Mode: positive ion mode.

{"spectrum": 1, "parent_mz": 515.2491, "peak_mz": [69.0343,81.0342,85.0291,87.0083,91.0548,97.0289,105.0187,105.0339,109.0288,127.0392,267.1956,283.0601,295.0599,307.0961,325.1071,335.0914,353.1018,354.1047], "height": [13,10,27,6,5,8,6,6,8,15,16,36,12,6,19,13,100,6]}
Likely formula C25H38O11 ([M+H]+, ion C25H39O11+). Much of the strong signal is not assigned to this ion. Energy setting: 27.5.

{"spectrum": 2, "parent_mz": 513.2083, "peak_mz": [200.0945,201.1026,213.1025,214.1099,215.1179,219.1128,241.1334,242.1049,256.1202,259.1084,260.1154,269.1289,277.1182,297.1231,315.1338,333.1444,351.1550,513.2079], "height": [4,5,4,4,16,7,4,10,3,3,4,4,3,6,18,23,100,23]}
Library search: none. Formula candidates: C23H33N2O11+ (score 0.15, explains 93%). Precursor loses C6H10O5 to 351.1550, C6H12O6 to 333.1444. Energy setting: 27.5.

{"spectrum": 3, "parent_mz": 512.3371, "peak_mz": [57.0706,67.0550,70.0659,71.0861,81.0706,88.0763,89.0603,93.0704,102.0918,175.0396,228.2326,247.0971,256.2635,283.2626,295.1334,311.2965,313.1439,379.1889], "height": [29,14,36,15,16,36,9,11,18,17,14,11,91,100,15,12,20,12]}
Tentative composition C31H46NO5+. Energy setting: 27.5.

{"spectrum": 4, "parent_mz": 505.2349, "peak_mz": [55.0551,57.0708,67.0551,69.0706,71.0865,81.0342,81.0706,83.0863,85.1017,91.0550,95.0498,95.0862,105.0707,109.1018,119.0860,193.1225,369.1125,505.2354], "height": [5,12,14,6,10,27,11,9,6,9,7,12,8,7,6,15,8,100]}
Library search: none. No confident formula. By mass alone: 119.0860 C9H11+, 95.0498 C6H7O+, 85.1017 C6H13+. Energy setting: 27.5.

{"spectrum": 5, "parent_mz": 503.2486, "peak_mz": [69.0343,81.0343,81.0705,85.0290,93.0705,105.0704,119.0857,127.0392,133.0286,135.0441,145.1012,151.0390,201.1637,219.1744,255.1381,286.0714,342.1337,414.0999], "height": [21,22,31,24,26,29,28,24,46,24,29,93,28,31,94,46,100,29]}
Main product ions: 255.1381 C17H19O2+, 151.0390 C8H7O3+. Tentative composition C24H39O11+. Energy setting: 27.5.

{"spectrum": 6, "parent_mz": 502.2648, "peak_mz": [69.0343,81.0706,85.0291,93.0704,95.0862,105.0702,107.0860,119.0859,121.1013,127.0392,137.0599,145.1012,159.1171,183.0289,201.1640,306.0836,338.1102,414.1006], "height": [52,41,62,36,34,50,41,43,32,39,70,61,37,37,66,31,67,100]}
Main product ions: 201.1640 C15H21+, 137.0599 C8H9O2+, 85.0291 C4H5O2+. Tentative composition C24H40NO10+. Energy setting: 27.5.

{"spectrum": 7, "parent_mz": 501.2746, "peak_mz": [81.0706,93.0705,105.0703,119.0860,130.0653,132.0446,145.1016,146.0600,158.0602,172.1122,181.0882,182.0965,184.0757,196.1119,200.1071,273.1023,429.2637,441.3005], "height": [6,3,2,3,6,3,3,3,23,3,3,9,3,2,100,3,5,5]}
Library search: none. Formula candidates: C31H37N2O4+ (score 0.50, explains 79%). Under C31H37N2O4+: assigned ions: 200.1071 C13H14NO+, 182.0965 C13H12N+, 158.0602 C10H8NO+. Energy setting: 27.5.

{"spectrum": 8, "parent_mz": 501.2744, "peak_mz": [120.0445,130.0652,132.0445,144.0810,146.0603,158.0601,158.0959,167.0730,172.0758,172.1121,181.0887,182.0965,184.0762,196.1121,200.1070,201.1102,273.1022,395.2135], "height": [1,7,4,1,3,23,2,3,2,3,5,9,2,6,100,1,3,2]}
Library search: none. Formula candidates: C31H37N2O4+ (score 0.74, explains 92%). Under C31H37N2O4+: main product ions: 200.1070 C13H14NO+, 196.1121 C14H14N+, 182.0965 C13H12N+, 158.0601 C10H8NO+, 130.0652 C9H8N+. Energy setting: 27.5.

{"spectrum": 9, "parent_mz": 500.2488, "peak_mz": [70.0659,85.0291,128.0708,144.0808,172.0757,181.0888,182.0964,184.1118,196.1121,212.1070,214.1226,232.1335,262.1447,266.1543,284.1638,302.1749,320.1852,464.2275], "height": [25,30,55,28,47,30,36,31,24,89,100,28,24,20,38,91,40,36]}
Assigned ions: 320.1852 C18H26NO4+, 302.1749 C18H24NO3+, 214.1226 C14H16NO+, 212.1070 C14H14NO+, 172.0757 C11H10NO+, 128.0708 C6H10NO2+. Likely formula C24H37NO10 ([M+H]+, ion C24H38NO10+). Energy setting: 27.5.

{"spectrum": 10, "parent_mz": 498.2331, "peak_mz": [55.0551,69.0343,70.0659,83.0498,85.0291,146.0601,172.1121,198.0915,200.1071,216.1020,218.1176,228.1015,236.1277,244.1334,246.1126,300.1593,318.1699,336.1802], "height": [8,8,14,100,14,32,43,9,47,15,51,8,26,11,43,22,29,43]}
Assigned ions: 218.1176 C13H16NO2+, 200.1071 C13H14NO+, 83.0498 C5H7O+. Likely formula C24H35NO10 ([M+H]+, ion C24H36NO10+). Energy setting: 27.5.

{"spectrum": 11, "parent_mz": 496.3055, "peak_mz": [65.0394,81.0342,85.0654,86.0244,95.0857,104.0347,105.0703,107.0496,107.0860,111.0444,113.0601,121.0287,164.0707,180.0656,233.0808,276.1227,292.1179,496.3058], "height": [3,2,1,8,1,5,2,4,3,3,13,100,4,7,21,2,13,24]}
Tentative composition C30H42NO5+. Energy setting: 27.5.

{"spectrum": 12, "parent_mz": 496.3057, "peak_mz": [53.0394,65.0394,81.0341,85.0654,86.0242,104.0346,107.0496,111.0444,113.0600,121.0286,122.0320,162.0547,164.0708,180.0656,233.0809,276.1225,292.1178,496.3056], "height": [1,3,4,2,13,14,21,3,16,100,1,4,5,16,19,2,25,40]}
Main product ions: 292.1178 C15H18NO5+, 233.0809 C13H13O4+, 180.0656 C9H10NO3+, 121.0286 C7H5O2+, 113.0600 C6H9O2+, 107.0496 C7H7O+. Tentative composition C30H42NO5+. Energy setting: 27.5.

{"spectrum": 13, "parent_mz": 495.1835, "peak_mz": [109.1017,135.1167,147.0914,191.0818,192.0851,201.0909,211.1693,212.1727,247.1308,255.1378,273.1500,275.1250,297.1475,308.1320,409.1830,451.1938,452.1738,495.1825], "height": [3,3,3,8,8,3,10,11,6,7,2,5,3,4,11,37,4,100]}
Assigned ions: 451.1938 C21H32NaO9+, 409.1830 C19H30NaO8+, 255.1378 C17H19O2+, 211.1693 C13H23O2+. Likely formula C22H32O11 ([M+Na]+, ion C22H32NaO11+). Energy setting: 27.5.

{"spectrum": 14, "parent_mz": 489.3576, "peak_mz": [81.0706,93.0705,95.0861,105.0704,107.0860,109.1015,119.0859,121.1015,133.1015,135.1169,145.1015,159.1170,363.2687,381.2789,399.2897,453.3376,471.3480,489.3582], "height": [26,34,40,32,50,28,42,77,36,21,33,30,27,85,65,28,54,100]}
Composition C30H49O5+; not identified further. Energy setting: 27.5.

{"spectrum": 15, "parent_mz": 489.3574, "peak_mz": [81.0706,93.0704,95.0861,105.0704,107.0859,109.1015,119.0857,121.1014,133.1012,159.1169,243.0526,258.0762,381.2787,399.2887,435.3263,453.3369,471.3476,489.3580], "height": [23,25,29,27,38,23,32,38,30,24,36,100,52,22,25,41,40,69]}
Composition C30H49O5+; not identified further. Energy setting: 27.5.

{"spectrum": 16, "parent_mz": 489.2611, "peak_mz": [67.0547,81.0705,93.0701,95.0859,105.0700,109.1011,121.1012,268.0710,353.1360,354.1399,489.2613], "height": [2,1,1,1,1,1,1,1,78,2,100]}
Tentative composition C29H38NaO5+. Energy setting: 27.5.
Ranked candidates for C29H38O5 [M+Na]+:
  0.06 CC(C)=CCCC(C)=CCOc1c(OCC=C(C)CCC=C(C)C)c2c(O)cccc2oc1=O
  0.04 CC(C)=CCCC(C)=CCOc1c(OCC=C(C)CCC=C(C)C)c2ccc(O)cc2oc1=O
  0.04 CC(C)=CCCC(C)=CCOc1c(OCC=C(C)CCC=C(C)C)c2cccc(O)c2oc1=O
  0.03 CC(C)=CCCC(C)=CCOc1c(O)c2c(OCC=C(C)CCC=C(C)C)cccc2oc1=O
  0.03 CC(C)=CCCC(C)=CCOc1c(O)c2cccc(OCC=C(C)CCC=C(C)C)c2oc1=O
  0.80 something else

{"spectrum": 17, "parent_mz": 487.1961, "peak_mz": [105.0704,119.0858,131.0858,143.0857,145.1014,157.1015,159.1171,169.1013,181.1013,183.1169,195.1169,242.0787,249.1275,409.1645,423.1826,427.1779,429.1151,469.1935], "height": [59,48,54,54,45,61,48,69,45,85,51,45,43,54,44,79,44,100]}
Composition C26H31O9+; not identified further. Energy setting: 27.5.

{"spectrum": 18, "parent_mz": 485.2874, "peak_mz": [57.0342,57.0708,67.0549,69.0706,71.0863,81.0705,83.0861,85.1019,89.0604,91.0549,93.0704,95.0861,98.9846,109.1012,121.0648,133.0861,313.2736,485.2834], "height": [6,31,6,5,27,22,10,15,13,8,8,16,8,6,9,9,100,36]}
Fragments: 313.2736 C19H37O3+, 95.0861 C7H11+, 85.1019 C6H13+, 81.0705 C6H9+, 71.0863 C5H11+, 57.0708 C4H9+. Probably LPG 16:0, C22H45O9P, as [M+H]+. Energy setting: 27.5.

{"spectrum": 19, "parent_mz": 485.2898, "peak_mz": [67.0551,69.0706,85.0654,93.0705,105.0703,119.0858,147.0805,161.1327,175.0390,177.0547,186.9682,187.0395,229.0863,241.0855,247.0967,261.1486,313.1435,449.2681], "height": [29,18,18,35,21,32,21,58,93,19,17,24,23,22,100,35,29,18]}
Likely formula C29H40O6 ([M+H]+, ion C29H41O6+). Energy setting: 27.5.

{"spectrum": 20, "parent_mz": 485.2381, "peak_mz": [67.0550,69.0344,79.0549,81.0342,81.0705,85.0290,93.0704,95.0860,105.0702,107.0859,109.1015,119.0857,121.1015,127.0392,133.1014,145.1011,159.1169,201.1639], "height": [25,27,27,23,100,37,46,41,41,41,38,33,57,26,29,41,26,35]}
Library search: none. No confident formula. By mass alone: 145.1011 C11H13+, 121.1015 C9H13+, 105.0702 C8H9+, 95.0860 C7H11+, 93.0704 C7H9+. Energy setting: 27.5.

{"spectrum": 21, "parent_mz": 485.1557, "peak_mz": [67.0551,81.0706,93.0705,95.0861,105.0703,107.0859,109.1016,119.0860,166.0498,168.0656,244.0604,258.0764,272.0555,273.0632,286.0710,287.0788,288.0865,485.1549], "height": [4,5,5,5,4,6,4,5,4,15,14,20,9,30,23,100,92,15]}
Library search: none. Formula candidates: C24H25N2O9+ (score 0.38, explains 91%). By mass alone: 168.0656 C8H10NO3+, 107.0859 C8H11+, 95.0861 C7H11+. Energy setting: 27.5.

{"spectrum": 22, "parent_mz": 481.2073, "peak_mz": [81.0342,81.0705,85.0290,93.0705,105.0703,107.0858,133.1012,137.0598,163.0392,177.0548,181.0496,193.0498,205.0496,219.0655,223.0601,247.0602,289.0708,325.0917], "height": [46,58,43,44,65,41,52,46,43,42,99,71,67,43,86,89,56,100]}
Peaks explained: 325.0917 C15H17O8+, 247.0602 C13H11O5+, 223.0601 C11H11O5+, 205.0496 C11H9O4+, 193.0498 C10H9O4+, 181.0496 C9H9O4+. Tentative composition C24H33O10+. Energy setting: 27.5.

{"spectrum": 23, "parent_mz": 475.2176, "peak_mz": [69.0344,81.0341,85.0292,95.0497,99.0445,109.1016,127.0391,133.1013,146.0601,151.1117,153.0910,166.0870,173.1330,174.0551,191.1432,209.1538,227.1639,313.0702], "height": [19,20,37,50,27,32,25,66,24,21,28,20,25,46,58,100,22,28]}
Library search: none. No confident formula. Precursor loses C12H20O10 to 151.1117. By mass alone: 173.1330 C13H17+, 133.1013 C10H13+, 109.1016 C8H13+, 99.0445 C5H7O2+, 95.0497 C6H7O+. Energy setting: 27.5.

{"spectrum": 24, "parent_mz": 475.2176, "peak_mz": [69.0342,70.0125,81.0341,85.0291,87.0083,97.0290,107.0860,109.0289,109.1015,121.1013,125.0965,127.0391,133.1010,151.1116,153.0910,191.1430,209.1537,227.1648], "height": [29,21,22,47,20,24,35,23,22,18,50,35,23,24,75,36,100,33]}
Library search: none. No confident formula. Precursor loses C12H20O10 to 151.1116. By mass alone: 151.1116 C10H15O+, 127.0391 C6H7O3+, 125.0965 C8H13O+, 107.0860 C8H11+, 97.0290 C5H5O2+. Energy setting: 27.5.

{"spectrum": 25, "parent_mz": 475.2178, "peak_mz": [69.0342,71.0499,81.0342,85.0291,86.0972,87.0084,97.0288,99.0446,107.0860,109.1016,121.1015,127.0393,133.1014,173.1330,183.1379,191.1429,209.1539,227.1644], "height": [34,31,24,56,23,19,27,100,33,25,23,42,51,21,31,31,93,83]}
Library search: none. No confident formula. By mass alone: 133.1014 C10H13+, 127.0393 C6H7O3+, 107.0860 C8H11+, 99.0446 C5H7O2+, 97.0288 C5H5O2+. Energy setting: 27.5.

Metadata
Organism listed for the study: Citrus trifoliata
Mass spectrometer: Q Exactive
Title: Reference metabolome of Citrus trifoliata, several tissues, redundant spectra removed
